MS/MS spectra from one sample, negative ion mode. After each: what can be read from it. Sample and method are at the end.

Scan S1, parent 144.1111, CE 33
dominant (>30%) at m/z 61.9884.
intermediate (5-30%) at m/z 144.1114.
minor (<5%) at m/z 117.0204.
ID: Ion formula probably C8H15O2-. The selected precursor is its M+1 isotope peak. The spectrum may be mixed. Observed at 1.3 min.

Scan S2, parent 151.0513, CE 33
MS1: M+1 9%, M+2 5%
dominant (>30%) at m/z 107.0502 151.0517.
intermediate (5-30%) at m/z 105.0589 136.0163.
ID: Ion C7H7N2O2-, likely [M-H]- of C7H8N2O2; structure open. Observed at 1.3 min.

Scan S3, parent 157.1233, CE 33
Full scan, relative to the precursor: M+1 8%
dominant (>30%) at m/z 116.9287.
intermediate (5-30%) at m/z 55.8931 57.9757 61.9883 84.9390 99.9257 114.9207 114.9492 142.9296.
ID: Ion formula probably C9H17O2-. Some main peaks are unassigned, so the spectrum may be mixed. Observed at 1.4 min.

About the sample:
Acquired on: Thermo Orbitrap Exploris 120
Preparation in this study: 25 mg colon homogenized in cold 80% methanol, dried, reconstituted; HILIC (BEH Amide) LC on Orbitrap Exploris 120, negative ESI, m/z 70-1050; pooled QC injected every 10 runs.
Run type: pooled QC
Run details: chromatography: HILIC; ACQUITY UPLC BEH Amide (150 x 2.1 mm, 1.7 μm); material: Colon
Study: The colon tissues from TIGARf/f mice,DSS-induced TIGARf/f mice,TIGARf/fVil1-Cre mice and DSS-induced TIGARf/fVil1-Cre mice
